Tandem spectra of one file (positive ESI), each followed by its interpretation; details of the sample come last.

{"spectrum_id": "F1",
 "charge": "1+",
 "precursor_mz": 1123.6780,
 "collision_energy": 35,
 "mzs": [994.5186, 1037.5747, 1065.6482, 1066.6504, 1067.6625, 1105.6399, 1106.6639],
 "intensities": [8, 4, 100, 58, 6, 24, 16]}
Tentative composition C60H92N8NaO11+. It comes off at 3091 s.

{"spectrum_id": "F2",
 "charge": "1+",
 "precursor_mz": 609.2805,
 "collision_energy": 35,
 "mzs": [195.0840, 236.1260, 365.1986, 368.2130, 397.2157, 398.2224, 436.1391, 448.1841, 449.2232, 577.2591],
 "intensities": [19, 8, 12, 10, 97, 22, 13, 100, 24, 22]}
[M+H]+ of C33H40N2O9; best candidate, uncertain: Reserpine, COC(=O)C1C2CC3c4[nH]c5cc(OC)ccc5c4CCN3CC2CC(OC(=O)c2cc(OC)c(OC)c(OC)c2)C1OC. It comes off at 3092 s.
Fragment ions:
  m/z 436.1391 C24H22NO7+ (C9H19NO2 lost)
  m/z 449.2232 C30H29N2O2+ (C3H12O7 lost)
  m/z 577.2591 C32H37N2O8+ (CH4O lost)
Possible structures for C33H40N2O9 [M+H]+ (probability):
  Reserpine, COC(=O)C1C2CC3c4[nH]c5cc(OC)ccc5c4CCN3CC2CC(OC(=O)c2cc(OC)c(OC)c(OC)c2)C1OC: 0.56
  Methoserpidine, COC(=O)C1C2CC3c4[nH]c5ccc(OC)cc5c4CCN3CC2CC(OC(=O)c2cc(OC)c(OC)c(OC)c2)C1OC: 0.22
  none of these: 0.22

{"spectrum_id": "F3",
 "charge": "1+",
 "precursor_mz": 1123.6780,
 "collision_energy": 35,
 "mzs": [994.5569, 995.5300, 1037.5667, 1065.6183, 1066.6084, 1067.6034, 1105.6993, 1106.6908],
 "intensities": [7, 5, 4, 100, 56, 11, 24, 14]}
C60H92N8NaO11+; most likely C60H92N8O11 as [M+Na]+. No structure assigned. This scan alone may not settle the call. It comes off at 3093 s.
Fragment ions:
  m/z 995.5300 C51H72N8NaO11+ (C9H20 lost)
  m/z 1037.5667 C54H78N8NaO11+ (C6H14 lost)
  m/z 1065.6183 C58H86N6NaO11+ (C2H6N2 lost)
Possible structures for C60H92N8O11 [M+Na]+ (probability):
  Aureobasidin A, CCC(C)C1NC(=O)C2CCCN2C(=O)C(Cc2ccccc2)N(C)C(=O)C(Cc2ccccc2)NC(=O)C(C(C)C)N(C)C(=O)C(C(C)CC)OC(=O)C(C(C)(C)O)N(C)C(=O)C(CC(C)C)NC(=O)C(C(C)C)N(C)C1=O: 0.29
  none of these: 0.71

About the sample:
Species named by the depositors: Cucurbita maxima
Mass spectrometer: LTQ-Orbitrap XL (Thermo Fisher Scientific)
Sample: organism: Cucurbita maxima; treatment: raw; tissue: fruit
Project: LC-MS analysis of boiled squash
Repository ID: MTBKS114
